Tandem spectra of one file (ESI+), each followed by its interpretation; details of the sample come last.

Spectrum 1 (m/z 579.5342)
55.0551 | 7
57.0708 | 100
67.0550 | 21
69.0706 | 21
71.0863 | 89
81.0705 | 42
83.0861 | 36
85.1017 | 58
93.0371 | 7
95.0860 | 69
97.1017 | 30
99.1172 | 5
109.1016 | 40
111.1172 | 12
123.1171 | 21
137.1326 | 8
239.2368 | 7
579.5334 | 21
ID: Ion C37H71O4+, likely [M+H-H2O]+ of C37H72O5; structure open. Likely class: Glycerolipids. Observed at 1661 s.
Peak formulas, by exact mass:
- 579.5334 = precursor
- 137.1326 = C10H17+
- 123.1171 = C9H15+
- 111.1172 = C8H15+
- 109.1016 = C8H13+
- 99.1172 = C7H15+
- 97.1017 = C7H13+
- 95.0860 = C7H11+
- 85.1017 = C6H13+
- 83.0861 = C6H11+
- 81.0705 = C6H9+
- 71.0863 = C5H11+
- 69.0706 = C5H9+
- 67.0550 = C5H7+
- 57.0708 = C4H9+
- 55.0551 = C4H7+

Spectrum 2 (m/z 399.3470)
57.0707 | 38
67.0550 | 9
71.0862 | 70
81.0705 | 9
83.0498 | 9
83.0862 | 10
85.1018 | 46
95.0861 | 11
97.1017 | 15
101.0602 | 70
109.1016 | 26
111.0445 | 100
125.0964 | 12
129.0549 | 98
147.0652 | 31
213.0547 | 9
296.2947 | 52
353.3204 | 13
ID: Ion C24H47O4+, likely [M+H]+ of C24H46O4; structure open. Likely class: Fatty Acyls. Observed at 1667 s.
Peak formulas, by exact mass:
- 147.0652 = C6H11O4+
- 129.0549 = C6H9O3+
- 125.0964 = C8H13O+
- 111.0445 = C6H7O2+
- 109.1016 = C8H13+
- 101.0602 = C5H9O2+
- 97.1017 = C7H13+
- 95.0861 = C7H11+
- 85.1018 = C6H13+
- 83.0862 = C6H11+
- 83.0498 = C5H7O+
- 81.0705 = C6H9+
- 71.0862 = C5H11+
- 67.0550 = C5H7+
- 57.0707 = C4H9+
Possible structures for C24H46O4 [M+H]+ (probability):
- bis(7-methyloctyl) hexanedioate, CC(C)CCCCCCOC(=O)CCCCC(=O)OCCCCCCC(C)C (0.16)
- dinonyl hexanedioate, CCCCCCCCCOC(=O)CCCCC(=O)OCCCCCCCCC (0.03)
- other (0.81)

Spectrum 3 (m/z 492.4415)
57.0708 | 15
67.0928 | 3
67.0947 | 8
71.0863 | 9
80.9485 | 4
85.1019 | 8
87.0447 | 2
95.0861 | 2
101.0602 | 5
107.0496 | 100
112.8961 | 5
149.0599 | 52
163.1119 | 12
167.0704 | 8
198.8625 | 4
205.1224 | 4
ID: Tentatively octadecyl 3-(3-tert-butyl-4-hydroxyphenyl)propanoate, CCCCCCCCCCCCCCCCCCOC(=O)CCc1ccc(O)c(C(C)(C)C)c1 or a related isomer (C31H54O3, [M+NH4]+). Likely class: Fatty Acyls. Observed at 1667 s.
Peak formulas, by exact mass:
- 167.0704 = C9H11O3+
- 163.1119 = C11H15O+
- 149.0599 = C9H9O2+
- 107.0496 = C7H7O+
- 101.0602 = C5H9O2+
- 85.1019 = C6H13+
- 71.0863 = C5H11+
- 57.0708 = C4H9+
Possible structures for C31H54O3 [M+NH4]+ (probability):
- octadecyl 3-(3-tert-butyl-4-hydroxyphenyl)propanoate, CCCCCCCCCCCCCCCCCCOC(=O)CCc1ccc(O)c(C(C)(C)C)c1 (0.67)
- tetradecyl 3-(3,5-ditert-butyl-4-hydroxyphenyl)propanoate, CCCCCCCCCCCCCCOC(=O)CCc1cc(C(C)(C)C)c(O)c(C(C)(C)C)c1 (0.04)
- other (0.29)

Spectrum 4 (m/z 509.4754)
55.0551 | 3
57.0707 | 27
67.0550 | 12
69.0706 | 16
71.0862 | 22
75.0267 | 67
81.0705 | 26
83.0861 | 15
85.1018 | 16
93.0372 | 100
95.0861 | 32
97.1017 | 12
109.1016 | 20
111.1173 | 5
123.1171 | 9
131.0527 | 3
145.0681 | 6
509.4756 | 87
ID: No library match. Tentative formulas, best first: C33H65OS+ (score 0.77, explains 86%). If right, neutral C33H64OS, [M+H]+. If C33H65OS+: peaks explained: 145.0681 C7H13OS+, 123.1171 C9H15+, 111.1173 C8H15+, 109.1016 C8H13+, 97.1017 C7H13+, 95.0861 C7H11+, 93.0372 C3H9OS+, 85.1018 C6H13+, 83.0861 C6H11+, 81.0705 C6H9+, 75.0267 C3H7S+, 71.0862 C5H11+, 69.0706 C5H9+, 67.0550 C5H7+, 57.0707 C4H9+. Observed at 1668 s.

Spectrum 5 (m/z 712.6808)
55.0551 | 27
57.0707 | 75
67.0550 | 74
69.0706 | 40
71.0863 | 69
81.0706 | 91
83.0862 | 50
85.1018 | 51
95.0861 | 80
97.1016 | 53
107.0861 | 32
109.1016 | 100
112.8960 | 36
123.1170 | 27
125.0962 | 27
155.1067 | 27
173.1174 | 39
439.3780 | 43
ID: Best ion formula, uncertain: C44H90NO5+. Observed at 1668 s.
Peak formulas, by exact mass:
- 173.1174 = C9H17O3+
- 155.1067 = C9H15O2+
- 125.0962 = C8H13O+
- 123.1170 = C9H15+
- 109.1016 = C8H13+
- 107.0861 = C8H11+
- 97.1016 = C7H13+
- 95.0861 = C7H11+
- 85.1018 = C6H13+
- 83.0862 = C6H11+
- 81.0706 = C6H9+
- 71.0863 = C5H11+
- 69.0706 = C5H9+
- 67.0550 = C5H7+
- 57.0707 = C4H9+
- 55.0551 = C4H7+

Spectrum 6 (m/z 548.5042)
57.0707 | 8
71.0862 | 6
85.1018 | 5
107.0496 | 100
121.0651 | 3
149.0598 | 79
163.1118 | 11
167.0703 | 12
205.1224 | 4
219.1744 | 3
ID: [M+NH4]+ of C35H62O3; probably Irganox 1076, CCCCCCCCCCCCCCCCCCOC(=O)CCc1cc(C(C)(C)C)c(O)c(C(C)(C)C)c1 or a near isomer. Likely class: Fatty Acyls. Observed at 1670 s.
Peak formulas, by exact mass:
- 167.0703 = C9H11O3+
- 163.1118 = C11H15O+
- 149.0598 = C9H9O2+
- 107.0496 = C7H7O+
- 85.1018 = C6H13+
- 71.0862 = C5H11+
- 57.0707 = C4H9+
Possible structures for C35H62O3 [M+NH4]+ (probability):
- Irganox 1076, CCCCCCCCCCCCCCCCCCOC(=O)CCc1cc(C(C)(C)C)c(O)c(C(C)(C)C)c1 (0.83)
- other (0.17)

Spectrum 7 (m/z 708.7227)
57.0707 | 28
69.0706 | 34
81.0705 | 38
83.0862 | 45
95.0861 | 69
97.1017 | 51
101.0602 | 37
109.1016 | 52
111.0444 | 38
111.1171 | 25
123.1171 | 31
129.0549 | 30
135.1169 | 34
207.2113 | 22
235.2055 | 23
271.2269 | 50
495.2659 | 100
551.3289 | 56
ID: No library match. No formula scored well. Low-mass fragments fit 135.1169 C10H15+, 129.0549 C6H9O3+, 123.1171 C9H15+, 111.1171 C8H15+, 111.0444 C6H7O2+, 109.1016 C8H13+, 101.0602 C5H9O2+, 97.1017 C7H13+, 95.0861 C7H11+, 83.0862 C6H11+, 81.0705 C6H9+, 69.0706 C5H9+. Observed at 1671 s.

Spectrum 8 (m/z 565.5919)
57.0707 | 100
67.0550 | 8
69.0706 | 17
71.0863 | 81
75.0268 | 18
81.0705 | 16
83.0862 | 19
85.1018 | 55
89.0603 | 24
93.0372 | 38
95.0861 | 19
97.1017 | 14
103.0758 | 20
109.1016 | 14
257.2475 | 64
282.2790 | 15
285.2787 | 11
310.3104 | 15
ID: Best ion formula, uncertain: C38H77O2+. Another ion of the same compound would help confirm this. Observed at 1674 s.
Peak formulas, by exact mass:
- 257.2475 = C16H33O2+
- 109.1016 = C8H13+
- 103.0758 = C5H11O2+
- 97.1017 = C7H13+
- 95.0861 = C7H11+
- 85.1018 = C6H13+
- 83.0862 = C6H11+
- 81.0705 = C6H9+
- 71.0863 = C5H11+
- 69.0706 = C5H9+
- 67.0550 = C5H7+
- 57.0707 = C4H9+

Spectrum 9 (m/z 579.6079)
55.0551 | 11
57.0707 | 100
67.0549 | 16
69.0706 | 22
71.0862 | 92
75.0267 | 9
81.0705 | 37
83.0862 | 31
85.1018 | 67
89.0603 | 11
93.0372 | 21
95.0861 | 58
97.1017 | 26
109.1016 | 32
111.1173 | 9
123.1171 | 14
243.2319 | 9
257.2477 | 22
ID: Best ion formula, uncertain: C39H79O2+. Another ion of the same compound would help confirm this. Observed at 1677 s.
Peak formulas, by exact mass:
- 257.2477 = C16H33O2+
- 243.2319 = C15H31O2+
- 123.1171 = C9H15+
- 111.1173 = C8H15+
- 109.1016 = C8H13+
- 97.1017 = C7H13+
- 95.0861 = C7H11+
- 85.1018 = C6H13+
- 83.0862 = C6H11+
- 81.0705 = C6H9+
- 71.0862 = C5H11+
- 69.0706 = C5H9+
- 67.0549 = C5H7+
- 57.0707 = C4H9+
- 55.0551 = C4H7+

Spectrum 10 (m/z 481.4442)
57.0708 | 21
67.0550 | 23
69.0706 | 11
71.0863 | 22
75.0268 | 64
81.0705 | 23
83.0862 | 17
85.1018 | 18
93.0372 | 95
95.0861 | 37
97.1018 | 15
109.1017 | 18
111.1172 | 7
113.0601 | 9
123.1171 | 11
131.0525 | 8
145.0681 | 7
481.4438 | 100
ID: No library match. Tentative formulas, best first: C31H61OS+ (score 0.47, explains 88%). Low-mass fragments fit 123.1171 C9H15+, 113.0601 C6H9O2+, 111.1172 C8H15+, 109.1017 C8H13+, 97.1018 C7H13+, 95.0861 C7H11+, 85.1018 C6H13+, 83.0862 C6H11+, 81.0705 C6H9+, 71.0863 C5H11+, 69.0706 C5H9+, 67.0550 C5H7+. Observed at 1681 s.

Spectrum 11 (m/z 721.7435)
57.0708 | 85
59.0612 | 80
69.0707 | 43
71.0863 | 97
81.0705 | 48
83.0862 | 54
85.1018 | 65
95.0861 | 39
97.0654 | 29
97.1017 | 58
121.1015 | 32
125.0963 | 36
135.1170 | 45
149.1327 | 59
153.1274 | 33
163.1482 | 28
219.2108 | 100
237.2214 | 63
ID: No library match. No formula scored well. Low-mass fragments fit 163.1482 C12H19+, 149.1327 C11H17+, 135.1170 C10H15+, 125.0963 C8H13O+, 121.1015 C9H13+, 97.1017 C7H13+, 97.0654 C6H9O+, 95.0861 C7H11+, 85.1018 C6H13+, 83.0862 C6H11+, 81.0705 C6H9+, 71.0863 C5H11+, 69.0707 C5H9+. Observed at 1684 s.

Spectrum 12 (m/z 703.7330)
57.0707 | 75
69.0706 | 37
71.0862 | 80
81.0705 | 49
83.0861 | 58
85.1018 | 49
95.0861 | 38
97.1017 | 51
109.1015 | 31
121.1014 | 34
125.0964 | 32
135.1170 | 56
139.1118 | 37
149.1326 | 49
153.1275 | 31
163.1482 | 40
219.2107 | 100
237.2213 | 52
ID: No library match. No formula scored well. Low-mass fragments fit 163.1482 C12H19+, 153.1275 C10H17O+, 149.1326 C11H17+, 139.1118 C9H15O+, 135.1170 C10H15+, 125.0964 C8H13O+, 121.1014 C9H13+, 109.1015 C8H13+, 97.1017 C7H13+, 95.0861 C7H11+, 85.1018 C6H13+, 83.0861 C6H11+, 81.0705 C6H9+, 71.0862 C5H11+, 69.0706 C5H9+. Observed at 1684 s.

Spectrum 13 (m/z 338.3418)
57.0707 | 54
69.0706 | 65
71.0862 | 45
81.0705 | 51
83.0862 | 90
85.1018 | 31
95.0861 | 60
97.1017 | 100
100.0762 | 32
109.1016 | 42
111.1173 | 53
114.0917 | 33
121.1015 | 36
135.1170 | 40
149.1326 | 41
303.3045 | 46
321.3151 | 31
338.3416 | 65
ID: Ion C22H44NO+, likely [M+H]+ of C22H43NO; structure open. Likely class: Fatty Acyls. Observed at 1687 s.
Peak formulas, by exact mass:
- 338.3416 = precursor
- 149.1326 = C11H17+
- 135.1170 = C10H15+
- 121.1015 = C9H13+
- 114.0917 = C6H12NO+
- 111.1173 = C8H15+
- 109.1016 = C8H13+
- 100.0762 = C5H10NO+
- 97.1017 = C7H13+
- 95.0861 = C7H11+
- 85.1018 = C6H13+
- 83.0862 = C6H11+
- 81.0705 = C6H9+
- 71.0862 = C5H11+
- 69.0706 = C5H9+
- 57.0707 = C4H9+

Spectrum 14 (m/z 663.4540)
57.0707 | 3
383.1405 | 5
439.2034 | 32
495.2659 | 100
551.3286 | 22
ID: [M+H]+ of C42H63O4P, probably Tris(2,4-di-tert-butylphenyl)phosphate, CC(C)(C)c1ccc(OP(=O)(Oc2ccc(C(C)(C)C)cc2C(C)(C)C)Oc2ccc(C(C)(C)C)cc2C(C)(C)C)c(C(C)(C)C)c1. Observed at 1690 s.

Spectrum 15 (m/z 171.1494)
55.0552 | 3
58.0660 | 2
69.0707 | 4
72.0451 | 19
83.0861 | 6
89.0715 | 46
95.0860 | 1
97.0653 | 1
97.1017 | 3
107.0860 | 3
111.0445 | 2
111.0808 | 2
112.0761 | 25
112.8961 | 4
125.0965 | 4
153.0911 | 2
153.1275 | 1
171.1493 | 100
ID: Ion C9H19N2O+, likely [M+H]+ of C9H18N2O; structure open. Observed at 1690 s.
Peak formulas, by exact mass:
- 171.1493 = precursor
- 125.0965 = C8H13O+
- 112.0761 = C6H10NO+
- 107.0860 = C8H11+
- 97.1017 = C7H13+
- 89.0715 = C3H9N2O+
- 83.0861 = C6H11+
- 72.0451 = C3H6NO+
- 69.0707 = C5H9+
- 55.0552 = C4H7+
Possible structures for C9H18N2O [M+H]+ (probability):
- 3-Cyclohexyl-1,1-dimethylurea, CN(C)C(=O)NC1CCCCC1 (0.39)
- other (0.61)

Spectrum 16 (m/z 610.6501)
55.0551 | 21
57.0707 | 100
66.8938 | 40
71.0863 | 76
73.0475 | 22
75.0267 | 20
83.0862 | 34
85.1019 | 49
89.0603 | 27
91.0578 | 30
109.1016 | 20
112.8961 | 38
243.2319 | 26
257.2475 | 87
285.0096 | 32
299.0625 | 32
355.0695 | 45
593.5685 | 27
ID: Ion C40H84NO2+, likely [M+NH4]+ of C40H80O2; structure open. Observed at 1691 s.

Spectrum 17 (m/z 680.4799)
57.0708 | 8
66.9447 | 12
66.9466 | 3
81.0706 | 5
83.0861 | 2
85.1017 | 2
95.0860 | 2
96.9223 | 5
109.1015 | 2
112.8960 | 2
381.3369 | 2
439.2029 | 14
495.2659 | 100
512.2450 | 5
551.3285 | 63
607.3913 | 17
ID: Best ion formula, uncertain: C42H67NO4P+. Another ion of the same compound would help confirm this. Observed at 1693 s.

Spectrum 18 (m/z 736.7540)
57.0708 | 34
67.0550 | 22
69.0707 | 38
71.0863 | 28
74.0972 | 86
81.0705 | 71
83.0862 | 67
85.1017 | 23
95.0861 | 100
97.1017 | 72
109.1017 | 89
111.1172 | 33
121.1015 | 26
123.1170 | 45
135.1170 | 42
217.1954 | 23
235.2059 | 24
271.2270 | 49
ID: Best ion formula, uncertain: C48H98NO3+. Observed at 1698 s.
Peak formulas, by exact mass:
- 271.2270 = C16H31O3+
- 235.2059 = C16H27O+
- 217.1954 = C16H25+
- 135.1170 = C10H15+
- 123.1170 = C9H15+
- 121.1015 = C9H13+
- 111.1172 = C8H15+
- 109.1017 = C8H13+
- 97.1017 = C7H13+
- 95.0861 = C7H11+
- 85.1017 = C6H13+
- 83.0862 = C6H11+
- 81.0705 = C6H9+
- 71.0863 = C5H11+
- 69.0707 = C5H9+
- 67.0550 = C5H7+
- 57.0708 = C4H9+

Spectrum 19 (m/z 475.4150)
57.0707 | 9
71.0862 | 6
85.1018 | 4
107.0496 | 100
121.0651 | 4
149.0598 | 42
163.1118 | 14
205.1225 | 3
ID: [M+H]+ of C31H54O3; probably octadecyl 3-(3-tert-butyl-4-hydroxyphenyl)propanoate, CCCCCCCCCCCCCCCCCCOC(=O)CCc1ccc(O)c(C(C)(C)C)c1 or a near isomer. Likely class: Fatty Acyls. Observed at 1700 s.
Peak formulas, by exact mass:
- 163.1118 = C11H15O+
- 149.0598 = C9H9O2+
- 107.0496 = C7H7O+
- 71.0862 = C5H11+
- 57.0707 = C4H9+
Possible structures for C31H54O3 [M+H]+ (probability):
- octadecyl 3-(3-tert-butyl-4-hydroxyphenyl)propanoate, CCCCCCCCCCCCCCCCCCOC(=O)CCc1ccc(O)c(C(C)(C)C)c1 (0.71)
- tetradecyl 3-(3,5-ditert-butyl-4-hydroxyphenyl)propanoate, CCCCCCCCCCCCCCOC(=O)CCc1cc(C(C)(C)C)c(O)c(C(C)(C)C)c1 (0.04)
- other (0.25)

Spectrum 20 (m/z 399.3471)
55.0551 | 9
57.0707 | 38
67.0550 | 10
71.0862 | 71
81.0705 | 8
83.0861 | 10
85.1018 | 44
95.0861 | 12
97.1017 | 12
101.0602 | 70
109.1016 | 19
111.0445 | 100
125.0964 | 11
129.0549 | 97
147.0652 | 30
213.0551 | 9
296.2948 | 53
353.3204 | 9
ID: Ion C24H47O4+, likely [M+H]+ of C24H46O4; structure open. Likely class: Fatty Acyls. Observed at 1700 s.
Peak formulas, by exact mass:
- 147.0652 = C6H11O4+
- 129.0549 = C6H9O3+
- 125.0964 = C8H13O+
- 111.0445 = C6H7O2+
- 109.1016 = C8H13+
- 101.0602 = C5H9O2+
- 97.1017 = C7H13+
- 95.0861 = C7H11+
- 85.1018 = C6H13+
- 83.0861 = C6H11+
- 81.0705 = C6H9+
- 71.0862 = C5H11+
- 67.0550 = C5H7+
- 57.0707 = C4H9+
- 55.0551 = C4H7+
Possible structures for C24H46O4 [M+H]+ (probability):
- bis(7-methyloctyl) hexanedioate, CC(C)CCCCCCOC(=O)CCCCC(=O)OCCCCCCC(C)C (0.16)
- dinonyl hexanedioate, CCCCCCCCCOC(=O)CCCCC(=O)OCCCCCCCCC (0.03)
- other (0.81)

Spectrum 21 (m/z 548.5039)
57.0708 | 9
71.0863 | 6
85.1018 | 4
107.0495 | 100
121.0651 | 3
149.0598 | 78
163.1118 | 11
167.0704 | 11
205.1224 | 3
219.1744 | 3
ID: [M+NH4]+ of C35H62O3; probably Irganox 1076, CCCCCCCCCCCCCCCCCCOC(=O)CCc1cc(C(C)(C)C)c(O)c(C(C)(C)C)c1 or a near isomer. Likely class: Fatty Acyls. Observed at 1703 s.
Peak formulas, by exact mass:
- 167.0704 = C9H11O3+
- 163.1118 = C11H15O+
- 149.0598 = C9H9O2+
- 107.0495 = C7H7O+
- 85.1018 = C6H13+
- 71.0863 = C5H11+
- 57.0708 = C4H9+
Possible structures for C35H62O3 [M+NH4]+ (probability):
- Irganox 1076, CCCCCCCCCCCCCCCCCCOC(=O)CCc1cc(C(C)(C)C)c(O)c(C(C)(C)C)c1 (0.83)
- other (0.17)

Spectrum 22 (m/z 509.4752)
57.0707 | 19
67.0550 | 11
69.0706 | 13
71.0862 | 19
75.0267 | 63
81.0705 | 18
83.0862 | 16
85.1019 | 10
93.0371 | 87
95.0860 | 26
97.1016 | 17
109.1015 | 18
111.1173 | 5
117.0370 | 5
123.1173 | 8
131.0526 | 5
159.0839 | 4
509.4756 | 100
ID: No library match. Tentative formulas, best first: C33H65OS+ (score 0.45, explains 89%). Low-mass fragments fit 123.1173 C9H15+, 111.1173 C8H15+, 109.1015 C8H13+, 97.1016 C7H13+, 95.0860 C7H11+, 85.1019 C6H13+, 83.0862 C6H11+, 81.0705 C6H9+, 71.0862 C5H11+, 69.0706 C5H9+, 67.0550 C5H7+. Observed at 1704 s.

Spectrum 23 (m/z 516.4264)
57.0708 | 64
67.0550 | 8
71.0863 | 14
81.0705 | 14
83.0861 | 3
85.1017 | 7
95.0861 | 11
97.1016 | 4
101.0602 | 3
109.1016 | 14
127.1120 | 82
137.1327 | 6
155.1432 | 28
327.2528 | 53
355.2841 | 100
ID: Ion formula C29H58NO6+; adduct and structure open. Likely class: Glycerolipids. Observed at 1707 s.
Peak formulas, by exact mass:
- 155.1432 = C10H19O+
- 137.1327 = C10H17+
- 127.1120 = C8H15O+
- 109.1016 = C8H13+
- 95.0861 = C7H11+
- 85.1017 = C6H13+
- 81.0705 = C6H9+
- 71.0863 = C5H11+
- 67.0550 = C5H7+
- 57.0708 = C4H9+

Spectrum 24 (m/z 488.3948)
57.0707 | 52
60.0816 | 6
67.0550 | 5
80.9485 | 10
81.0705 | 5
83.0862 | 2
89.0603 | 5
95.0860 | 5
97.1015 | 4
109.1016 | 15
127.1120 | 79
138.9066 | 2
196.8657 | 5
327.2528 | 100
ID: Best ion formula, uncertain: C27H54NO6+. Observed at 1707 s.
Peak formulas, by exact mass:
- 127.1120 = C8H15O+
- 109.1016 = C8H13+
- 97.1015 = C7H13+
- 95.0860 = C7H11+
- 81.0705 = C6H9+
- 67.0550 = C5H7+
- 57.0707 = C4H9+

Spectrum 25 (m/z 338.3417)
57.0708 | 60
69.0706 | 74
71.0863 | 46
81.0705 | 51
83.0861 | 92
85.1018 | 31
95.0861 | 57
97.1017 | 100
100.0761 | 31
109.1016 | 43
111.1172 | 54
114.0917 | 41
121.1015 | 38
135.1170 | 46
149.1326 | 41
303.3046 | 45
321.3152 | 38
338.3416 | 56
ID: Ion C22H44NO+, likely [M+H]+ of C22H43NO; structure open. Likely class: Fatty Acyls. Observed at 1720 s.
Peak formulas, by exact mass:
- 338.3416 = precursor
- 149.1326 = C11H17+
- 135.1170 = C10H15+
- 121.1015 = C9H13+
- 114.0917 = C6H12NO+
- 111.1172 = C8H15+
- 109.1016 = C8H13+
- 100.0761 = C5H10NO+
- 97.1017 = C7H13+
- 95.0861 = C7H11+
- 85.1018 = C6H13+
- 83.0861 = C6H11+
- 81.0705 = C6H9+
- 71.0863 = C5H11+
- 69.0706 = C5H9+
- 57.0708 = C4H9+

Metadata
Source given for the study: Bathymodiolus antarcticus|1684310
Acquired on: Q Exactive
Preparation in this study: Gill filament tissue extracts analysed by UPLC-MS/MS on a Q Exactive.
Study design: Spatial metabolomics of deep-sea mussel gill tissue hosting intracellular symbiotic bacteria. The UPLC-MS/MS assay profiles gill filament extracts from several Bathymodiolus and related mussel species, alongside blanks.
Material: gill filament
Project: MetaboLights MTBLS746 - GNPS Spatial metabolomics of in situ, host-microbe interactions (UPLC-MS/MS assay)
